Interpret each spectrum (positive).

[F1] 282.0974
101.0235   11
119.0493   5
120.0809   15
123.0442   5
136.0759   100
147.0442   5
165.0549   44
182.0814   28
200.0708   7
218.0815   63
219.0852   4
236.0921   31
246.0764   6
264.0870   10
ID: [M+H]+ of C13H15NO6, probably O=C(O)CCC(=O)NC(Cc1ccc(O)cc1)C(=O)O. Class: Carboxylic acids and derivatives. Retention time: 93 s.
Peak assignments: 264.0870: C13H14NO5+; 246.0764: C13H12NO4+; 236.0921: C12H14NO4+; 218.0815: C12H12NO3+; 200.0708: C12H10NO2+; 182.0814: C9H12NO3+; 165.0549: C9H9O3+; 147.0442: C9H7O2+; 136.0759: C8H10NO+ tyrosine immonium; 123.0442: C7H7O2+; 119.0493: C8H7O+; 101.0235: C4H5O3+
Ranked candidates for C13H15NO6 [M+H]+: O=C(O)CCC(=O)NC(Cc1ccc(O)cc1)C(=O)O (74%); something else (26%)

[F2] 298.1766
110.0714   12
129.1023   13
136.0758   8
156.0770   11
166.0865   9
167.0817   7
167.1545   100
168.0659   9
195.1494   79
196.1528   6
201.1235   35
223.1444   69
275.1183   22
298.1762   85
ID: Ion formula probably C14H24N3O4+. Retention time: 93 s.
Peak assignments: 298.1762: C14H24N3O4+ (precursor); 223.1444: C12H19N2O2+; 201.1235: C9H17N2O3+; 195.1494: C11H19N2O+; 168.0659: C8H10NO3+; 167.1545: C10H19N2+; 167.0817: C8H11N2O2+; 166.0865: C9H12NO2+; 156.0770: C6H10N3O2+; 136.0758: C8H10NO+; 110.0714: C5H8N3+

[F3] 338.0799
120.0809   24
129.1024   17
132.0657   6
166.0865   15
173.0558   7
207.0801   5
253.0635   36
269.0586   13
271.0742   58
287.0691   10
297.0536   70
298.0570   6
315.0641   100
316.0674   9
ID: By mass alone: 173.0558 C6H9N2O4+, 132.0657 C5H10NO3+. Retention time: 93 s.

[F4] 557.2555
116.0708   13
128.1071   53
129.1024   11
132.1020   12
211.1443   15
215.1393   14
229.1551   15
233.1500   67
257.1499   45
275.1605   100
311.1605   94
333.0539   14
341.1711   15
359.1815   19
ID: Losses from the precursor: C12H20O10 to 233.1500. By mass alone: 132.1020 C6H14NO2+, 128.1071 C7H14NO+, 116.0708 C5H10NO2+. Retention time: 93 s.

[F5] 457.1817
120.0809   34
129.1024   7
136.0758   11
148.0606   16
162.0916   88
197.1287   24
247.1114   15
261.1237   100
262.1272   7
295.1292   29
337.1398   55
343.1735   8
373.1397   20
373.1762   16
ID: Ion formula probably C20H29N2O10+. Retention time: 94 s.
Peak assignments: 373.1397: C19H21N2O6+; 337.1398: C16H21N2O6+; 295.1292: C14H19N2O5+; 261.1237: C14H17N2O3+; 247.1114: C18H15O+; 197.1287: C10H17N2O2+; 162.0916: C10H12NO+; 148.0606: C5H10NO4+; 136.0758: C8H10NO+

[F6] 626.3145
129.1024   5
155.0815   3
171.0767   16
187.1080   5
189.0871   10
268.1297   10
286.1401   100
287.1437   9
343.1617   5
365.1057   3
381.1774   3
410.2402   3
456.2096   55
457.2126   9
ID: Ion formula probably C27H44N7O10+. Retention time: 94 s.
Peak assignments: 456.2096: C19H30N5O8+; 343.1617: C14H23N4O6+; 286.1401: C12H20N3O5+; 189.0871: C7H13N2O4+; 187.1080: C8H15N2O3+; 171.0767: C7H11N2O3+

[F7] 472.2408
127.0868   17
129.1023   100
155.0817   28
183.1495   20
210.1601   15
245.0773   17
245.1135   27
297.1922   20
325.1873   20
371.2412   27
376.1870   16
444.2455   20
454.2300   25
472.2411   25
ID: Ion formula probably C20H34N5O8+. A better scan would help confirm this. Retention time: 96 s.
Peak assignments: 472.2411: C20H34N5O8+ (precursor); 454.2300: C20H32N5O7+; 444.2455: C19H34N5O7+; 376.1870: C19H26N3O5+; 371.2412: C18H33N3O5+•; 245.1135: C10H17N2O5+; 245.0773: C9H13N2O6+; 210.1601: C11H20N3O+; 183.1495: C10H19N2O+; 155.0817: C7H11N2O2+; 127.0868: C6H11N2O+

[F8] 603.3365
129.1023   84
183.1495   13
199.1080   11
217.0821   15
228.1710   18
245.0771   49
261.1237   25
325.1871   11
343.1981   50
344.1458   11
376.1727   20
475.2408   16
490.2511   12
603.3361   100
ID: C26H47N6O10+; most likely C26H46N6O10 as [M+H]+. No structure assigned. Retention time: 96 s.
Peak assignments: 603.3361: C26H47N6O10+ (precursor); 490.2511: C20H36N5O9+; 475.2408: C20H35N4O9+; 376.1727: C15H26N3O8+; 344.1458: C14H22N3O7+; 343.1981: C15H27N4O5+; 261.1237: C14H17N2O3+; 245.0771: C9H13N2O6+; 228.1710: C11H22N3O2+; 217.0821: C8H13N2O5+; 199.1080: C9H15N2O3+; 183.1495: C10H19N2O+

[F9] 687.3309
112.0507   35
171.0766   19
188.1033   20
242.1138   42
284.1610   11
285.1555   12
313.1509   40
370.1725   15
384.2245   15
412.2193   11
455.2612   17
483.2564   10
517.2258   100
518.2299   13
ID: C28H47N8O12+; most likely C28H46N8O12 as [M+H]+. No structure assigned. Retention time: 96 s.
Peak assignments: 517.2258: C20H33N6O10+; 242.1138: C10H16N3O4+; 188.1033: C7H14N3O3+; 171.0766: C7H11N2O3+; 112.0507: C4H6N3O+

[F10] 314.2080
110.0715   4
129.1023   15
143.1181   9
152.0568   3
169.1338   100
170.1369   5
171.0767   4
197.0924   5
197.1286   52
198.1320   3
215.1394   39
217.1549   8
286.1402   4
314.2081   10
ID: [M+H]+ of C15H27N3O4; probably Pro-Val-Val, CC(C)C(NC(=O)C(NC(=O)C1CCCN1)C(C)C)C(=O)O or a near isomer. Class: Polypeptides. Retention time: 97 s.
Peak assignments: 314.2081: C15H28N3O4+ (precursor); 217.1549: C10H21N2O3+; 215.1394: C10H19N2O3+; 197.1286: C10H17N2O2+; 197.0924: C9H13N2O3+; 169.1338: C9H17N2O+; 143.1181: C7H15N2O+; 110.0715: C5H8N3+
Ranked candidates for C15H27N3O4 [M+H]+: Pro-Val-Val, CC(C)C(NC(=O)C(NC(=O)C1CCCN1)C(C)C)C(=O)O (75%); something else (25%)

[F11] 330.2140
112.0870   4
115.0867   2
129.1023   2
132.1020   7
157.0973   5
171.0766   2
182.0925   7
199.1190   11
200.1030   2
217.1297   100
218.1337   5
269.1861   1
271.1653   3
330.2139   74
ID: Ion formula probably C14H28N5O4+. Retention time: 98 s.
Peak assignments: 330.2139: C14H28N5O4+ (precursor); 217.1297: C8H17N4O3+; 199.1190: C8H15N4O2+; 182.0925: C8H12N3O2+; 157.0973: C7H13N2O2+; 132.1020: C6H14NO2+

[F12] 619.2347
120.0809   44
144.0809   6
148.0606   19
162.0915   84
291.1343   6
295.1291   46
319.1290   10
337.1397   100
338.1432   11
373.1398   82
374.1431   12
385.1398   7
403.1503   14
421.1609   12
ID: Losses from the precursor: C12H20O10 to 295.1291. By mass alone: 148.0606 C5H10NO4+, 144.0809 C10H10N+. Retention time: 99 s.

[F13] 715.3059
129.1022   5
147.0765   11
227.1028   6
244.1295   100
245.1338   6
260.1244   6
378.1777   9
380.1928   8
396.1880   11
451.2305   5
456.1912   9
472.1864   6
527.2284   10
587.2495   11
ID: C29H47N8O11S+; most likely C29H46N8O11S as [M+H]+. No structure assigned. A better scan would help confirm this. Retention time: 100 s.
Peak assignments: 587.2495: C24H39N6O9S+; 260.1244: C10H18N3O5+; 244.1295: C10H18N3O4+; 147.0765: C5H11N2O3+

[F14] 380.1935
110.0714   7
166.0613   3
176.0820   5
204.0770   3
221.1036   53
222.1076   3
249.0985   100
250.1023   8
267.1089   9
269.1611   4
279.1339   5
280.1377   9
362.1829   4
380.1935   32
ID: C17H26N5O5+; most likely C17H25N5O5 as [M+H]+. No structure assigned. Retention time: 102 s.
Peak assignments: 380.1935: C17H26N5O5+ (precursor); 279.1339: C14H19N2O4+; 267.1089: C11H15N4O4+; 249.0985: C11H13N4O3+; 221.1036: C10H13N4O2+; 176.0820: C9H10N3O+; 110.0714: C5H8N3+

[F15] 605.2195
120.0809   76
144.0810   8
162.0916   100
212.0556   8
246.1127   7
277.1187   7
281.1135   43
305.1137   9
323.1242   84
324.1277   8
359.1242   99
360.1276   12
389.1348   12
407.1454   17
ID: Losses from the precursor: C12H20O10 to 281.1135. By mass alone: 144.0810 C10H10N+. Retention time: 102 s.

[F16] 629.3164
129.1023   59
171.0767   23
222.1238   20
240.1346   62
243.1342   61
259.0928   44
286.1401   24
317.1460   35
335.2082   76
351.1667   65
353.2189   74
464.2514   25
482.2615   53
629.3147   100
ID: C27H45N6O11+; most likely C27H44N6O11 as [M+H]+. No structure assigned. Retention time: 104 s.
Peak assignments: 629.3147: C27H45N6O11+ (precursor); 353.2189: C17H29N4O4+; 317.1460: C12H21N4O6+; 286.1401: C12H20N3O5+; 259.0928: C10H15N2O6+; 243.1342: C11H19N2O4+; 240.1346: C11H18N3O3+; 222.1238: C11H16N3O2+; 171.0767: C7H11N2O3+

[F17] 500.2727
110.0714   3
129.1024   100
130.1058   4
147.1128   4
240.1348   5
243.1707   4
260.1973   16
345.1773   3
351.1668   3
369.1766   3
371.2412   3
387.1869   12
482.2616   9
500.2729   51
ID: Ion formula probably C22H38N5O8+. Retention time: 104 s.
Peak assignments: 500.2729: C22H38N5O8+ (precursor); 482.2616: C22H36N5O7+; 387.1869: C16H27N4O7+; 260.1973: C12H26N3O3+; 240.1348: C11H18N3O3+

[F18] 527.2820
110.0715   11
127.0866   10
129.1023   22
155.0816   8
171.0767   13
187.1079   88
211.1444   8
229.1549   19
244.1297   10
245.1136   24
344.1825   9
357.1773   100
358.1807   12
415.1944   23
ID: C23H39N6O8+; most likely C23H38N6O8 as [M+H]+. No structure assigned. A better scan would help confirm this. Retention time: 104 s.
Peak assignments: 415.1944: C16H27N6O7+; 357.1773: C15H25N4O6+; 344.1825: C15H26N3O6+; 245.1136: C10H17N2O5+; 244.1297: C10H18N3O4+; 229.1549: C11H21N2O3+; 211.1444: C11H19N2O2+; 187.1079: C8H15N2O3+; 171.0767: C7H11N2O3+; 155.0816: C7H11N2O2+; 127.0866: C6H11N2O+; 110.0715: C5H8N3+

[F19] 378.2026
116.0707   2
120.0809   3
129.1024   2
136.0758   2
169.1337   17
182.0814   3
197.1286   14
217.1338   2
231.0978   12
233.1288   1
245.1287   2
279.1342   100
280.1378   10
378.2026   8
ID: [M+H]+ of C19H27N3O5; a weak lead is Val-Pro-Tyr, CC(C)C(N)C(=O)N1CCCC1C(=O)NC(Cc1ccc(O)cc1)C(=O)O or something close to it. Class: Carboxylic acids and derivatives. Retention time: 104 s.
Peak assignments: 378.2026: C19H28N3O5+ (precursor); 279.1342: C14H19N2O4+; 231.0978: C9H15N2O5+; 197.1286: C10H17N2O2+; 169.1337: C9H17N2O+
Ranked candidates for C19H27N3O5 [M+H]+: Val-Pro-Tyr, CC(C)C(N)C(=O)N1CCCC1C(=O)NC(Cc1ccc(O)cc1)C(=O)O (66%); something else (34%)

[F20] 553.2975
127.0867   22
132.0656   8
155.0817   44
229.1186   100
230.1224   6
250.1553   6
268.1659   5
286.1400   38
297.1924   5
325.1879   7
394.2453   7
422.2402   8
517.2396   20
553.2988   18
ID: C25H41N6O8+; most likely C25H40N6O8 as [M+H]+. No structure assigned. Class: Polypeptides. Retention time: 105 s.
Peak assignments: 553.2988: C25H41N6O8+ (precursor); 422.2402: C20H32N5O5+; 325.1879: C15H25N4O4+; 297.1924: C14H25N4O3+; 286.1400: C12H20N3O5+; 268.1659: C13H22N3O3+; 250.1553: C13H20N3O2+; 229.1186: C10H17N2O4+; 155.0817: C7H11N2O2+; 132.0656: C5H10NO3+; 127.0867: C6H11N2O+

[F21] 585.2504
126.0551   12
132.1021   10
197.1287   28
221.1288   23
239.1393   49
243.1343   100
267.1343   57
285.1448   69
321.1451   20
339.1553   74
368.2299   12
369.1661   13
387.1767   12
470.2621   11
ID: By mass alone: 132.1021 C6H14NO2+, 126.0551 C6H8NO2+. Retention time: 106 s.

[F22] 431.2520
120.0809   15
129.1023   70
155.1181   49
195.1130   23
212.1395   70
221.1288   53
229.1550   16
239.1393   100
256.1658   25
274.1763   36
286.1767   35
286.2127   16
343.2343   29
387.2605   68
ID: Ion formula probably C19H35N4O7+. A better scan would help confirm this. Retention time: 107 s.
Peak assignments: 387.2605: C18H35N4O5+; 343.2343: C16H31N4O4+; 286.2127: C14H28N3O3+; 286.1767: C13H24N3O4+; 274.1763: C12H24N3O4+; 256.1658: C12H22N3O3+; 239.1393: C12H19N2O3+; 229.1550: C11H21N2O3+; 221.1288: C12H17N2O2+; 212.1395: C10H18N3O2+; 195.1130: C10H15N2O2+; 155.1181: C8H15N2O+

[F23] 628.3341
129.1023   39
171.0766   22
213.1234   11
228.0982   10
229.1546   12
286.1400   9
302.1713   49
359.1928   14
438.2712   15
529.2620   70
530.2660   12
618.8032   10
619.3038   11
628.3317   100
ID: Ion formula probably C27H46N7O10+. Retention time: 109 s.
Peak assignments: 628.3317: C27H46N7O10+ (precursor); 529.2620: C22H37N6O9+; 302.1713: C13H24N3O5+; 286.1400: C12H20N3O5+; 229.1546: C11H21N2O3+; 228.0982: C9H14N3O4+; 213.1234: C10H17N2O3+; 171.0766: C7H11N2O3+

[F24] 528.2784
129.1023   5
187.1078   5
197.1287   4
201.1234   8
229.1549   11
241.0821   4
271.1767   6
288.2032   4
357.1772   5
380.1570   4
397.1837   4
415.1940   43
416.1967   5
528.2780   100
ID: C22H38N7O8+; most likely C22H37N7O8 as [M+H]+. No structure assigned. Retention time: 110 s.
Peak assignments: 528.2780: C22H38N7O8+ (precursor); 415.1940: C16H27N6O7+; 397.1837: C16H25N6O6+; 380.1570: C16H22N5O6+; 357.1772: C15H25N4O6+; 288.2032: C12H26N5O3+; 271.1767: C12H23N4O3+; 241.0821: C10H13N2O5+; 229.1549: C11H21N2O3+; 201.1234: C9H17N2O3+; 197.1287: C10H17N2O2+; 187.1078: C8H15N2O3+

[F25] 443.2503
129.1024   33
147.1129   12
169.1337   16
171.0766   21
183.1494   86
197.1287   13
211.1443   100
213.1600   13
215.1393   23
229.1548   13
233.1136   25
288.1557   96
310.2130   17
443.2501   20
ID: C20H35N4O7+; most likely C20H34N4O7 as [M+H]+. No structure assigned. Retention time: 110 s.
Peak assignments: 443.2501: C20H35N4O7+ (precursor); 310.2130: C16H28N3O3+; 288.1557: C12H22N3O5+; 233.1136: C9H17N2O5+; 229.1548: C11H21N2O3+; 215.1393: C10H19N2O3+; 213.1600: C11H21N2O2+; 211.1443: C11H19N2O2+; 197.1287: C10H17N2O2+; 183.1494: C10H19N2O+; 171.0766: C7H11N2O3+; 169.1337: C9H17N2O+; 147.1129: C6H15N2O2+
Ranked candidates for C20H34N4O7 [M+H]+: CCC(C)C(NC(=O)C1CCCN1)C(=O)NC(C(=O)NC(CC(=O)O)C(=O)O)C(C)C (in silico) (5%); CC(C)CC(NC(=O)C1CCCN1)C(=O)NC(C(=O)NC(CC(=O)O)C(=O)O)C(C)C (in silico) (4%); CCC(C)C(NC(=O)C1CCCN1)C(=O)NC(CC(=O)O)C(=O)NC(C(=O)O)C(C)C (in silico) (3%); something else (88%)

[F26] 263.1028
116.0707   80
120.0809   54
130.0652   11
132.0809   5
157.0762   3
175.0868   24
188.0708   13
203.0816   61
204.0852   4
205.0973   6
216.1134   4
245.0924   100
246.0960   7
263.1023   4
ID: [M+H]+ of C13H14N2O4; a weak lead is O=C(O)CC1NC(=O)C(Cc2ccccc2)NC1=O or something close to it. Class: Carboxylic acids and derivatives. Retention time: 111 s.
Peak assignments: 263.1023: C13H15N2O4+ (precursor); 245.0924: C13H13N2O3+; 205.0973: C11H13N2O2+; 203.0816: C11H11N2O2+; 188.0708: C11H10NO2+; 175.0868: C10H11N2O+; 132.0809: C9H10N+; 130.0652: C9H8N+; 116.0707: C5H10NO2+
Ranked candidates for C13H14N2O4 [M+H]+: O=C(O)CC1NC(=O)C(Cc2ccccc2)NC1=O (65%); 6-amino-3-benzyl-1,4-oxazocane-2,5,8-trione, NC1CC(=O)OC(=O)C(Cc2ccccc2)NC1=O (6%); something else (29%)

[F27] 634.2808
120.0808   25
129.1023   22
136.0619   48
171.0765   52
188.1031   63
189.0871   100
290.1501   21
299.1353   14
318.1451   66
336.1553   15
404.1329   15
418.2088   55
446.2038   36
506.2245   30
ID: C28H40N7O10+; most likely C28H39N7O10 as [M+H]+. No structure assigned. A better scan would help confirm this. Retention time: 111 s.
Peak assignments: 506.2245: C23H32N5O8+; 336.1553: C16H22N3O5+; 318.1451: C16H20N3O4+; 299.1353: C12H19N4O5+; 290.1501: C15H20N3O3+; 189.0871: C7H13N2O4+; 188.1031: C7H14N3O3+; 171.0765: C7H11N2O3+; 136.0619: C5H6N5+

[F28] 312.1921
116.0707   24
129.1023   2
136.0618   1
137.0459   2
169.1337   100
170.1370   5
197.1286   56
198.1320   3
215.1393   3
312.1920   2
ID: [M+H]+ of C15H25N3O4; a weak lead is Pro-Val-Pro, CC(C)C(NC(=O)C1CCCN1)C(=O)N1CCCC1C(=O)O or something close to it. Class: Carboxylic acids and derivatives. Retention time: 111 s.
Peak assignments: 312.1920: C15H26N3O4+ (precursor); 197.1286: C10H17N2O2+; 169.1337: C9H17N2O+; 116.0707: C5H10NO2+
Ranked candidates for C15H25N3O4 [M+H]+: Pro-Val-Pro, CC(C)C(NC(=O)C1CCCN1)C(=O)N1CCCC1C(=O)O (30%); Val-pro-pro, CC(C)C(N)C(=O)N1CCCC1C(=O)N1CCCC1C(=O)O (11%); something else (59%)

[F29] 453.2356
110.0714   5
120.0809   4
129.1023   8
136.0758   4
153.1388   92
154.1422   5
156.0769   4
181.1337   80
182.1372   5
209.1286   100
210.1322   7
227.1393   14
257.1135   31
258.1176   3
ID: C21H33N4O7+; most likely C21H32N4O7 as [M+H]+. No structure assigned. Retention time: 111 s.
Peak assignments: 257.1135: C11H17N2O5+; 227.1393: C11H19N2O3+; 209.1286: C11H17N2O2+; 181.1337: C10H17N2O+; 153.1388: C9H17N2+; 110.0714: C5H8N3+

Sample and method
Organism: Bacillus sp. OK838
MS platform: Q Exactive
Sample metadata: medium: R2A; method: C18 reverse phase, positive mode, Q Exactive; material: culture supernatant; strain: Bacillus sp. OK838; extract: methanol-water (1:1)
Project: Populus trees 153 microbial isolates
Repository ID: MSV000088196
